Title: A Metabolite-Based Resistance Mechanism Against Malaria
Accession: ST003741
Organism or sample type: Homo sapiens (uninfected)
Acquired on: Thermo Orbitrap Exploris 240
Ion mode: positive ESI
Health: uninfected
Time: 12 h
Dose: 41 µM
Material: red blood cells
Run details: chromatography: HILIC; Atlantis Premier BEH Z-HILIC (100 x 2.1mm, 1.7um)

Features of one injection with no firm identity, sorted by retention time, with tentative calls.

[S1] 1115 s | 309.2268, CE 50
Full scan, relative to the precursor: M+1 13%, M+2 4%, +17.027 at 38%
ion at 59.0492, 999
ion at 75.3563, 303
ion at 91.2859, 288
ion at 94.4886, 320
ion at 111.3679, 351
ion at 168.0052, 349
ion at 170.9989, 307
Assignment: Tentative composition C15H33O6+. Much of the strong signal is not assigned to this ion.

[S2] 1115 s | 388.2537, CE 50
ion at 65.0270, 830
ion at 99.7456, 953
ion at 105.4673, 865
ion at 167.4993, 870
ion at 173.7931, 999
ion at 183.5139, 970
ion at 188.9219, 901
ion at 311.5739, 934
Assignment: Tentative composition C16H38NO9+. A better scan would help confirm this. Much of the strong signal is not assigned to this ion. The spectrum may be mixed.

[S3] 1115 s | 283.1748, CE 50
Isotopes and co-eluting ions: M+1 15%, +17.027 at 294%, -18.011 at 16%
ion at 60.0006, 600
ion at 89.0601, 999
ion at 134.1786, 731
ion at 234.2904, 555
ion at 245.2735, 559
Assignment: Tentative composition C12H27O7+. Much of the strong signal is not assigned to this ion.

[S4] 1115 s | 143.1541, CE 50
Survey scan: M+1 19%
ion at 40.4020, 344
ion at 44.5898, 340
ion at 52.1617, 335
ion at 55.4165, 338
ion at 72.0805, 410 C4H10N+
ion at 100.1121, 999 C6H14N+
Assignment: Composition C8H19N2+; not identified further.

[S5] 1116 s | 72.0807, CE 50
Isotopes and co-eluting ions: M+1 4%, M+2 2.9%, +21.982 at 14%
ion at 42.6299, 101
ion at 55.0543, 313 C4H7+
ion at 56.5584, 85
ion at 72.0807, 999 C4H10N+ precursor
Assignment: Composition C4H10N+; not identified further. A better scan would help confirm this.

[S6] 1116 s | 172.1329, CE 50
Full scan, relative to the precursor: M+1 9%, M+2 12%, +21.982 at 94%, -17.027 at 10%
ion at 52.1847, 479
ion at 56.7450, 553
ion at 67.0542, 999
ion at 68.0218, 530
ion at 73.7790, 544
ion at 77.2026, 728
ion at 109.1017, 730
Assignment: Composition C9H18NO2+; not identified further. Much of the strong signal is not assigned to this ion.

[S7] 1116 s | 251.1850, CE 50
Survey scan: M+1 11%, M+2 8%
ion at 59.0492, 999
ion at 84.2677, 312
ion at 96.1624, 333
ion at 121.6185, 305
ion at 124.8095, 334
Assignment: Composition C12H27O5+; not identified further. A better scan would help confirm this. Much of the strong signal is not assigned to this ion.

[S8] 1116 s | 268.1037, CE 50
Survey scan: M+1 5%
ion at 59.3196, 203
ion at 59.3519, 197
ion at 102.0156, 178
ion at 136.0618, 999 C5H6N5+
ion at 169.1889, 199
ion at 195.6156, 182
Assignment: Tentative composition C10H14N5O4+.
Possible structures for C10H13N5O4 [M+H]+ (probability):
- 2-(hydroxymethyl)-5-(2-imino-1H-purin-9-yl)oxolane-3,4-diol, N=c1nc2c(c[nH]1)ncn2C1OC(CO)C(O)C1O, p=0.16
- Adenosine, Nc1ncnc2c1ncn2C1OC(CO)C(O)C1O, p=0.05
- 2-(6-aminopurin-9-yl)oxane-3,4,5-triol, Nc1ncnc2c1ncn2C1OCC(O)C(O)C1O, p=0.04
- other, p=0.75

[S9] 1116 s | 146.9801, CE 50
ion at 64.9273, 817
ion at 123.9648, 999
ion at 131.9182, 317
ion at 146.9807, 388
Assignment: Reads as inorganic or metal-containing ion. A better scan would help confirm this.

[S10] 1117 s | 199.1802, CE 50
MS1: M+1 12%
ion at 46.9176, 220
ion at 51.9300, 220
ion at 74.0965, 999 C4H12N+
ion at 84.4483, 228
Assignment: Tentative composition C11H23N2O+.

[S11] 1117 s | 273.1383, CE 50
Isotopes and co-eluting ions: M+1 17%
ion at 67.4943, 374
ion at 123.3167, 395
ion at 143.2673, 408
ion at 167.0724, 655 C12H9N+•
ion at 180.0810, 999 C13H10N+
ion at 198.6279, 376
Assignment: Ion C19H17N2+, likely [M+H]+ of C19H16N2; structure open.
Possible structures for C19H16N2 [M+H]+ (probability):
- 9-(2-pyridin-2-ylethyl)carbazole, c1ccc(CCn2c3ccccc3c3ccccc32)nc1, p=0.30
- 9-(2-pyridin-4-ylethyl)carbazole, c1ccc2c(c1)c1ccccc1n2CCc1ccncc1, p=0.18
- 3-(carbazol-9-ylmethyl)aniline, Nc1cccc(Cn2c3ccccc3c3ccccc32)c1, p=0.05
- other, p=0.47

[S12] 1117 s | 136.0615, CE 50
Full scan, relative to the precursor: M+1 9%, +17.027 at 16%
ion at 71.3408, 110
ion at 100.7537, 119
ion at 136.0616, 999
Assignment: Composition C5H6N5+; not identified further. A better scan would help confirm this.

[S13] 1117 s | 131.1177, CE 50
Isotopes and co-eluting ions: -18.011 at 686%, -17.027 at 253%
ion at 45.5575, 152
ion at 88.0758, 247 C4H10NO+
ion at 131.1176, 999 C6H15N2O+ precursor
Assignment: Ion C6H15N2O+, likely [M+H]+ of C6H14N2O; structure open. A better scan would help confirm this.

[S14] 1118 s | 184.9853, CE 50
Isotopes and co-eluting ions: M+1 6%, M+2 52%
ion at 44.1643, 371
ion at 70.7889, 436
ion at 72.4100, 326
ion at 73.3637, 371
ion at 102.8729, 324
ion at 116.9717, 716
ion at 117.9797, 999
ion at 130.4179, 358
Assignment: Reads as inorganic or metal-containing ion. A better scan would help confirm this.

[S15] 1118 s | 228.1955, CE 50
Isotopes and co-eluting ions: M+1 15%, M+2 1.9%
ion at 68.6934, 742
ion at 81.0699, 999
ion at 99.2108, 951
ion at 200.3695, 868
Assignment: Composition C13H26NO2+; not identified further. A better scan would help confirm this.

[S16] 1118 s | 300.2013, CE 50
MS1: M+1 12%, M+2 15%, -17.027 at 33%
ion at 64.2541, 724
ion at 89.0594, 999 C4H9O2+
ion at 95.0855, 707 C7H11+
ion at 111.2706, 720
Assignment: Tentative composition C12H30NO7+. This ion alone may not settle the call.

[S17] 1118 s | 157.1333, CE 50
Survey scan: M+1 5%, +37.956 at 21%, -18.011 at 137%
ion at 111.0906, 710 C6H11N2+
ion at 113.1077, 999 C6H13N2+
ion at 130.0160, 691
Assignment: Tentative composition C8H17N2O+.
Possible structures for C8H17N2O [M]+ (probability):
- OCC[N+]12CCCN1CCC2, p=0.10
- other, p=0.90

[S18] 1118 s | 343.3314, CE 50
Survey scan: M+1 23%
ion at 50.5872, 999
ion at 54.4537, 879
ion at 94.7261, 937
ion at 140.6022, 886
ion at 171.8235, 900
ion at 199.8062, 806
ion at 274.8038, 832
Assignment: Tentative composition C20H43N2O2+. Much of the strong signal is not assigned to this ion.

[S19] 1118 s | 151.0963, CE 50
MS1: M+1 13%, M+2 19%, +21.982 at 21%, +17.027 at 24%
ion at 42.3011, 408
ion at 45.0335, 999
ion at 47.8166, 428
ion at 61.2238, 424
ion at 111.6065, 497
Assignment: Composition C6H15O4+; not identified further. A better scan would help confirm this. Much of the strong signal is not assigned to this ion.

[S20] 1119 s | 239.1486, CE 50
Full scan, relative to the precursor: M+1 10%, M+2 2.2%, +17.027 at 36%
ion at 66.6459, 184
ion at 66.6832, 194
ion at 73.0416, 206
ion at 89.0596, 999 C4H9O2+
ion at 109.5238, 184
ion at 133.0861, 368 C6H13O3+
Assignment: Ion C10H23O6+, likely [M+H]+ of C10H22O6; structure open.
Possible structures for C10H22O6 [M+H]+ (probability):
- pentaethylene glycol, OCCOCCOCCOCCOCCO, p=0.46
- other, p=0.54

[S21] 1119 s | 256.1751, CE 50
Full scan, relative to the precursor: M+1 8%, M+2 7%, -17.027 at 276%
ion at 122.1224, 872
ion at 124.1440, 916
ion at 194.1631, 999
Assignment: Composition C10H26NO6+; not identified further. This ion alone may not settle the call. Much of the strong signal is not assigned to this ion.

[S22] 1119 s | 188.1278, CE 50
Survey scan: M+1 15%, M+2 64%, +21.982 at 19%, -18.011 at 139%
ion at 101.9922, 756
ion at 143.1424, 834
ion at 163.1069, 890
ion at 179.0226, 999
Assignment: Tentative composition C9H18NO3+. A better scan would help confirm this. Much of the strong signal is not assigned to this ion.

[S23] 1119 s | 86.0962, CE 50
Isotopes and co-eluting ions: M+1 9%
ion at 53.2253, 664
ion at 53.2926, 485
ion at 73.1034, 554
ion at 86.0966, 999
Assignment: Tentative composition C5H12N+. A better scan would help confirm this. Much of the strong signal is not assigned to this ion.

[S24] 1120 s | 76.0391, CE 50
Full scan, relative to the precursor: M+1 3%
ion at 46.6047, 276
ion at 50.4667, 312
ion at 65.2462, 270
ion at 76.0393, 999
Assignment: Tentative composition C2H6NO2+. A better scan would help confirm this.

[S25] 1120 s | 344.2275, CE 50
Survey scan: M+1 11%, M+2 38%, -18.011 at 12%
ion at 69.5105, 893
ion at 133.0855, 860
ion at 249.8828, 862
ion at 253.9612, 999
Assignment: Tentative composition C14H34NO8+. A better scan would help confirm this. Much of the strong signal is not assigned to this ion.

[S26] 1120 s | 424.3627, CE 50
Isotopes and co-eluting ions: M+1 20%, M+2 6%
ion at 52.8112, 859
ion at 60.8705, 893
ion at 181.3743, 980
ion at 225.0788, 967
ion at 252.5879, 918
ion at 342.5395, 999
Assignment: Tentative composition C22H50NO6+. A better scan would help confirm this. Much of the strong signal is not assigned to this ion.

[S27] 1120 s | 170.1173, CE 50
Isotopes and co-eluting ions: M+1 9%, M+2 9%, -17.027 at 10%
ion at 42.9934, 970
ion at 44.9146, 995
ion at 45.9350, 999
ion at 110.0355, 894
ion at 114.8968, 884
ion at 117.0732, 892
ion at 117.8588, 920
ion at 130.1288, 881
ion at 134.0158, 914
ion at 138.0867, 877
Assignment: Composition C9H16NO2+; not identified further. A better scan would help confirm this. Much of the strong signal is not assigned to this ion.

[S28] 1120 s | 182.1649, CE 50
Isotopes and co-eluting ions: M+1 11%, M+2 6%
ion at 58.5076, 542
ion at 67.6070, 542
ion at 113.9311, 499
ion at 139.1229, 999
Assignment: Composition C10H20N3+; not identified further. A better scan would help confirm this. Much of the strong signal is not assigned to this ion.

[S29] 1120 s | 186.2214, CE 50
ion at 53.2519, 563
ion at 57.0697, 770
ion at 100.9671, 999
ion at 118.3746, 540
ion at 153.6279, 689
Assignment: Composition C12H28N+; not identified further. Much of the strong signal is not assigned to this ion. The spectrum may be mixed.

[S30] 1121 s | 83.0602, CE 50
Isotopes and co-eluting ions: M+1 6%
ion at 40.5021, 25
ion at 42.0338, 999 C2H4N+
ion at 47.1335, 24
ion at 66.3290, 25
ion at 83.0602, 119 C4H7N2+ precursor
Assignment: Composition C4H7N2+; not identified further. A better scan would help confirm this.

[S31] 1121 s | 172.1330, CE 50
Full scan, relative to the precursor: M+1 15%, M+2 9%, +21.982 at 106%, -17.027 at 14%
ion at 67.0542, 999 C5H7+
ion at 75.6394, 506
ion at 81.1704, 486
ion at 109.1013, 947 C8H13+
Assignment: Composition C9H18NO2+; not identified further.

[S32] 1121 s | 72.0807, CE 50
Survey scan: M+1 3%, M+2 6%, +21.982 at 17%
ion at 43.9069, 89
ion at 44.0494, 231 C2H6N+
ion at 55.0542, 231 C4H7+
ion at 58.9295, 80
ion at 72.0807, 999 C4H10N+ precursor
Assignment: Ion C4H10N+, likely [M+H]+ of C4H9N; structure open.
Possible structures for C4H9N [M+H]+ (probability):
- Pyrrolidine, C1CCNC1, p=0.18
- other, p=0.82

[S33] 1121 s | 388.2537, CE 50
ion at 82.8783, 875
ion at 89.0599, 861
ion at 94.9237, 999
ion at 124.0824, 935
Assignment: Tentative composition C16H38NO9+. A better scan would help confirm this. Much of the strong signal is not assigned to this ion. The spectrum may be mixed.

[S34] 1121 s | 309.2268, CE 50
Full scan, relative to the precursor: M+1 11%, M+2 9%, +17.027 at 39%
ion at 59.0491, 999 C3H7O+
ion at 94.6904, 323
ion at 183.9134, 322
ion at 214.9375, 317
Assignment: Tentative composition C15H33O6+.
Possible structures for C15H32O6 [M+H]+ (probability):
- PPG (5), CC(O)COC(C)COC(C)COC(C)COC(C)CO, p=0.42
- other, p=0.58
